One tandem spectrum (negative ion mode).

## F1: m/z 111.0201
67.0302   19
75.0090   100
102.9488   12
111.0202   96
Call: C4H3N2O2-; most likely C4H4N2O2 as [M-H]-. No structure assigned. The spectrum may be mixed. Retention 7.9 min. Energy setting: 40.

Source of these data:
Sample origin: Mus musculus
Mass spectrometer: Thermo Q Exactive Plus Orbitrap
Preparation in this study: BMDMs extracted with cold 80:20 methanol/water; HILIC XBridge Amide column, pH 9 ammonium acetate/hydroxide and acetonitrile gradient; Q Exactive, positive/negative polarity switching, data-dependent MS2.
Material: bone marrow-derived macrophages
Genotype: wild type
Treatment: untreated
Run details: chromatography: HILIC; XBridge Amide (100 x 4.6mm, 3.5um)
Project: Apolipoprotein E suppresses hyperlipidemia-driven hematopoiesis & inflammation by controlling mitochondrial metabolism
